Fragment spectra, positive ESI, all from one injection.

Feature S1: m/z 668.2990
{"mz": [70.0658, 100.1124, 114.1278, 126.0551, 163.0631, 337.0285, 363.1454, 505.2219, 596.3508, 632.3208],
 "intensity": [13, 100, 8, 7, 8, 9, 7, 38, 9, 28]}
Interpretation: Losses from the precursor: HCl to 632.3208. By mass alone: 126.0551 C6H8NO2+, 114.1278 C7H16N+, 100.1124 C6H14N+, 70.0658 C4H8N+. Eluted at 5.3 min.

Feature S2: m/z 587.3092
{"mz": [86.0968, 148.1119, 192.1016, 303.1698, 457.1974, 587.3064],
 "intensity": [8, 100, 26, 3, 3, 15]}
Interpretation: Tentative composition C29H47O12+. A better scan would help confirm this. Some main peaks are unassigned, so the spectrum may be mixed. Eluted at 5.4 min.

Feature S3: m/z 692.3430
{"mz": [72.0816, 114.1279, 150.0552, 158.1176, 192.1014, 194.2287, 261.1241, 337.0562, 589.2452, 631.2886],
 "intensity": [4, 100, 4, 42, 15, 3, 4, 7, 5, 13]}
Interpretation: Tentative formulas, best first: C39H50NO10+ (score 0.47, explains 83%); C34H55NNaO10S+ (score 0.10, explains 87%). By mass alone: 114.1279 C7H16N+. Eluted at 5.4 min.

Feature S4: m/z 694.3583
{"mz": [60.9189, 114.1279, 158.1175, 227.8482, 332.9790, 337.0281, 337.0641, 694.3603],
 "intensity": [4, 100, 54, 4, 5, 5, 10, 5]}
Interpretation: Tentative formulas, best first: C39H52NO10+ (score 0.32, explains 78%). By mass alone: 114.1279 C7H16N+. Eluted at 5.4 min.

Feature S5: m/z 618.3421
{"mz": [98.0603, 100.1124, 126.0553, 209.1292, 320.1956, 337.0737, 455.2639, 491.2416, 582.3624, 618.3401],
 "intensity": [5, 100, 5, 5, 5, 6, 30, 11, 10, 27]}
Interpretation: By mass alone: 126.0553 C6H8NO2+, 100.1124 C6H14N+, 98.0603 C5H8NO+. Eluted at 5.5 min.

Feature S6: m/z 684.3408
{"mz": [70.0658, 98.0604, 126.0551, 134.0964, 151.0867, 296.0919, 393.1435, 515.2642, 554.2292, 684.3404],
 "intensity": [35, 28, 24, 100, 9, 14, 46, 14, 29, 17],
 "label": ["C4H8N+", "C5H8NO+", "C6H8NO2+", "C9H12N+", "C8H11N2O+", "", "", "C30H35N4O4+", "C32H32N3O6+", "C38H46N5O7+ precursor"]}
Interpretation: Tentative composition C38H46N5O7+. (p = 0.70). Eluted at 5.5 min.

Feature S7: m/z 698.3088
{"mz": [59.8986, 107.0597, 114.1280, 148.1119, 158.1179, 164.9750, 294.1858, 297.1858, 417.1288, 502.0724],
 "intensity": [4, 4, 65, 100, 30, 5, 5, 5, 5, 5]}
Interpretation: By mass alone: 158.1179 C8H16NO2+, 148.1119 C10H14N+, 114.1280 C7H16N+. Eluted at 5.5 min.

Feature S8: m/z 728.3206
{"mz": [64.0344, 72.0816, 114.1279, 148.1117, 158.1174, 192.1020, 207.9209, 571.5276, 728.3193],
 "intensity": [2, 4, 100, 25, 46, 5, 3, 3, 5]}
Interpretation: Tentative formulas, best first: C45H46NO8+ (score 0.32, explains 84%). By mass alone: 148.1117 C10H14N+, 114.1279 C7H16N+. Eluted at 5.5 min.

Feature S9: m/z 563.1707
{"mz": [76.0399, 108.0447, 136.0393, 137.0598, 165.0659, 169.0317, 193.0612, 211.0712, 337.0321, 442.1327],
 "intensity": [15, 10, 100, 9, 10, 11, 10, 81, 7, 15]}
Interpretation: By mass alone: 108.0447 C6H6NO+, 76.0399 C2H6NO2+. Eluted at 5.5 min.

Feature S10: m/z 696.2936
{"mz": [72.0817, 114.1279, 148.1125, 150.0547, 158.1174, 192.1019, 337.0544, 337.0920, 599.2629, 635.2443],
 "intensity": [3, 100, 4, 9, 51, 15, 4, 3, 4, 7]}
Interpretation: By mass alone: 114.1279 C7H16N+. Eluted at 5.6 min.

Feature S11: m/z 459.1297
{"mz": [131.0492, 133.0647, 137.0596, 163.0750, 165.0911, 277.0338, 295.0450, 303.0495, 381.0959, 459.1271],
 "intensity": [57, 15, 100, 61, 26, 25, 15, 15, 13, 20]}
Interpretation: Tentative formulas, best first: C23H23O10+ (score 0.83, explains 85%); C24H19N4O6+ (score 0.16, explains 89%). The first would be C23H22O10 as [M+H]+. Assuming C23H23O10+: fragment formulas: 381.0959 C21H17O7+, 303.0495 C15H11O7+, 295.0450 C13H11O8+, 277.0338 C13H9O7+, 165.0911 C10H13O2+, 163.0750 C10H11O2+, 137.0596 C8H9O2+, 133.0647 C9H9O+, 131.0492 C9H7O+. Eluted at 5.6 min.

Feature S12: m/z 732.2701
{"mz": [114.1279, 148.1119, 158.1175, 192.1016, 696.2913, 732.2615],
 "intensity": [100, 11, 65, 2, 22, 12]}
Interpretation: By mass alone: 148.1119 C10H14N+, 114.1279 C7H16N+. Eluted at 5.7 min.

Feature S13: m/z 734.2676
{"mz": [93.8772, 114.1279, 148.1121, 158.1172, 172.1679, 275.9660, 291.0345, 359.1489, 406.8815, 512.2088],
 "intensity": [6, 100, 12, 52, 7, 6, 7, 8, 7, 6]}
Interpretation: By mass alone: 148.1121 C10H14N+, 114.1279 C7H16N+. Eluted at 5.7 min.

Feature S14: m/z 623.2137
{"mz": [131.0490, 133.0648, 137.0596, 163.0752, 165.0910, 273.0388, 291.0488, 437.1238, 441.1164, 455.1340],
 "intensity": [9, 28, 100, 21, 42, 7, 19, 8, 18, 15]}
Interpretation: Tentative formulas, best first: C33H35O12+ (score 0.77, explains 97%); C30H41O10P2+ (score 0.14, explains 100%). The first would be C33H34O12 as [M+H]+. Assuming C33H35O12+: assigned ions: 455.1340 C24H23O9+, 441.1164 C23H21O9+, 437.1238 C24H21O8+, 291.0488 C14H11O7+, 273.0388 C14H9O6+, 165.0910 C10H13O2+, 163.0752 C10H11O2+, 137.0596 C8H9O2+, 133.0648 C9H9O+, 131.0490 C9H7O+. Eluted at 5.7 min.

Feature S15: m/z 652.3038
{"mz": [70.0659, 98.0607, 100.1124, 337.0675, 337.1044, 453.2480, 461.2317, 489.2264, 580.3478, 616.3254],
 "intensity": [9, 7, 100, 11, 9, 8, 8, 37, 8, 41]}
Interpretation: By mass alone: 100.1124 C6H14N+, 98.0607 C5H8NO+, 70.0659 C4H8N+. Eluted at 5.7 min.

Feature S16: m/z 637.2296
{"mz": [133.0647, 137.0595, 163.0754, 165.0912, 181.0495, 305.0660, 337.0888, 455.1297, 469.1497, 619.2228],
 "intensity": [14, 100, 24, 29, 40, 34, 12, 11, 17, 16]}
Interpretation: Tentative formulas, best first: C29H35F2N4O10+ (score 0.80, explains 93%); C35H33N4O8+ (score 0.13, explains 88%). The first would be C29H34F2N4O10 as [M+H]+. Assuming C29H35F2N4O10+: peaks explained: 619.2228 C29H33F2N4O9+, 181.0495 C9H9O4+, 165.0912 C10H13O2+, 163.0754 C10H11O2+, 137.0595 C8H9O2+, 133.0647 C9H9O+. Eluted at 5.9 min.

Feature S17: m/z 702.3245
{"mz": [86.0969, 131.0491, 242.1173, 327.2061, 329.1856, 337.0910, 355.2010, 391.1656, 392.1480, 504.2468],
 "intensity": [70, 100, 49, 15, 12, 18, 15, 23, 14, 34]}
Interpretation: By mass alone: 86.0969 C5H12N+. Possible markers: 86.0969 (leucine or isoleucine immonium). Eluted at 6.0 min.

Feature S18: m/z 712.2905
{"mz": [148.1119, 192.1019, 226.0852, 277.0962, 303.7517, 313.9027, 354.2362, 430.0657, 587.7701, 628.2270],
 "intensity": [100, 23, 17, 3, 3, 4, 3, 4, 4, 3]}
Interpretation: Tentative formulas, best first: C28H52NNaO16P+ (score 0.20, explains 79%). By mass alone: 148.1119 C10H14N+. Eluted at 6.2 min.

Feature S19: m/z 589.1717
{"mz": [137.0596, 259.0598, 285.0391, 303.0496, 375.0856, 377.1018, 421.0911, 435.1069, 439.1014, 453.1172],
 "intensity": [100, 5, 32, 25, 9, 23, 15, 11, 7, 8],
 "label": ["C8H9O2+", "C14H11O5+", "C15H9O6+", "C15H11O7+", "C22H15O6+", "C22H17O6+", "C23H17O8+", "C24H19O8+", "C23H19O9+", "C24H21O9+"]}
Interpretation: Tentative composition C32H29O11+. (p = 0.51). Eluted at 6.3 min.

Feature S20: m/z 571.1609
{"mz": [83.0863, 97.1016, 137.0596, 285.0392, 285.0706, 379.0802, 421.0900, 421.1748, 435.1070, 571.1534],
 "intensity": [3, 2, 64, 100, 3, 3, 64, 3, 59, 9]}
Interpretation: Tentative formulas, best first: C32H27O10+ (score 0.68, explains 85%). The first would be C32H26O10 as [M+H]+. Assuming C32H27O10+: main product ions: 435.1070 C24H19O8+, 421.0900 C23H17O8+, 285.0392 C15H9O6+, 137.0596 C8H9O2+. Eluted at 6.3 min.

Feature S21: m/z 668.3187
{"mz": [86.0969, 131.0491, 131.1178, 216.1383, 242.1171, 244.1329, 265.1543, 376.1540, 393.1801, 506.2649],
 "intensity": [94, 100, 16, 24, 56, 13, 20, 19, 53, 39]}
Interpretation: Losses from the precursor: C6H10O5 to 506.2649. By mass alone: 86.0969 C5H12N+. Possible markers: 86.0969 (leucine or isoleucine immonium). Eluted at 6.4 min.

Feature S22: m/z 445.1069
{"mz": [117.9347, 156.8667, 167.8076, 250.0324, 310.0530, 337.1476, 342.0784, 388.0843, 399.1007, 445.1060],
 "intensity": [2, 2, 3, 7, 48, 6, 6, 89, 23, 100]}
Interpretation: Tentative formulas, best first: C21H21N2O7S+ (score 0.66, explains 79%). The first would be C21H20N2O7S as [M+H]+. Assuming C21H21N2O7S+: fragments: 399.1007 C20H19N2O5S+, 388.0843 C19H18NO6S+, 342.0784 C18H16NO4S+, 310.0530 C17H12NO3S+, 250.0324 C15H8NOS+. Losses from the precursor: CH2O2 to 399.1007. Eluted at 6.5 min.

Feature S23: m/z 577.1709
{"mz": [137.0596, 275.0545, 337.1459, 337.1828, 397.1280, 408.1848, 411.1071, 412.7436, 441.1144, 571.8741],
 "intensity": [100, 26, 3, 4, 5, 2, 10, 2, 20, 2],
 "label": ["C8H9O2+", "C14H11O6+", "", "", "C22H21O7+", "", "C22H19O8+", "", "C30H17O4+", ""]}
Interpretation: Tentative composition C31H29O11+. (p = 0.83). Eluted at 6.6 min.

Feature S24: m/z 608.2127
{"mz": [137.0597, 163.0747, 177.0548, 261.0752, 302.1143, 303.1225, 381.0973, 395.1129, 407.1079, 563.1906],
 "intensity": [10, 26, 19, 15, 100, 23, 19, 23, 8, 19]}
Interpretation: Tentative formulas, best first: C32H34NO11+ (score 0.60, explains 74%). Assuming C32H34NO11+: assigned ions: 563.1906 C31H31O10+, 395.1129 C22H19O7+, 381.0973 C21H17O7+, 303.1225 C17H19O5+, 261.0752 C14H13O5+, 177.0548 C10H9O3+, 163.0747 C10H11O2+, 137.0597 C8H9O2+. Losses from the precursor: CH3NO to 563.1906. Eluted at 7.2 min.

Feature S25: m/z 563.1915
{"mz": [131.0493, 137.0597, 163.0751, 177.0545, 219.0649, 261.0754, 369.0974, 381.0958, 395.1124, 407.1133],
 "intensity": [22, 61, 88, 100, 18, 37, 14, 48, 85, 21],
 "label": ["C9H7O+", "C8H9O2+", "C10H11O2+", "C10H9O3+", "C12H11O4+", "C14H13O5+", "C20H17O7+", "C21H17O7+", "C22H19O7+", "C23H19O7+"]}
Interpretation: Ion formula C31H31O10+; adduct and structure open. A better scan would help confirm this. (p = 0.91). Eluted at 7.2 min.
Ranked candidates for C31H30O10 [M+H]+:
COC(=O)C=Cc1cc(OC)c2c(c1)C(COC(=O)C=Cc1ccc(O)cc1)C(c1cc(OC)c(O)c(OC)c1)O2 (in silico) 0.06
COc1cc(C=C(C=O)C(=Cc2cc(OC)c(O)c(OC)c2)COC(=O)C=Cc2ccc(O)cc2)cc(OC)c1O (in silico) 0.05
none of these 0.89

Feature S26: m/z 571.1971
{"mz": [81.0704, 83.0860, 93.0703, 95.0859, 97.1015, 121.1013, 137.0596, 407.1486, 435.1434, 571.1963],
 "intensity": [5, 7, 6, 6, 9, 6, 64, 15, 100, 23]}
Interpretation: Tentative formulas, best first: C33H31O9+ (score 0.78, explains 97%). Assuming C33H31O9+: fragments: 435.1434 C25H23O7+, 407.1486 C24H23O6+, 137.0596 C8H9O2+, 121.1013 C9H13+, 97.1015 C7H13+, 95.0859 C7H11+, 93.0703 C7H9+, 83.0860 C6H11+, 81.0704 C6H9+. Eluted at 7.3 min.

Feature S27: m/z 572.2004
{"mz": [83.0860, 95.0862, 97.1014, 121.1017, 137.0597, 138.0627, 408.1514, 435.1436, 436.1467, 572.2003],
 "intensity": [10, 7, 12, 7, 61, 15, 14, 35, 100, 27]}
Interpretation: By mass alone: 121.1017 C9H13+, 97.1014 C7H13+, 95.0862 C7H11+, 83.0860 C6H11+. Eluted at 7.3 min.

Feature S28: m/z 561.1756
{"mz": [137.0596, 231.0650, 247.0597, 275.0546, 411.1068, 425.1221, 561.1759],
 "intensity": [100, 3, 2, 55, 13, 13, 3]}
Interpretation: Tentative formulas, best first: C31H29O10+ (score 0.77, explains 93%). The first would be C31H28O10 as [M+H]+. Assuming C31H29O10+: assigned ions: 425.1221 C23H21O8+, 411.1068 C22H19O8+, 275.0546 C14H11O6+, 137.0596 C8H9O2+. Eluted at 7.4 min.

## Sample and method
Organism or sample type: Encephalartos altensteinii
Acquired on: Orbitrap Fusion
Run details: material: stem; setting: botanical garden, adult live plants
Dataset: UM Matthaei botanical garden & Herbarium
Keywords: Plant peptides
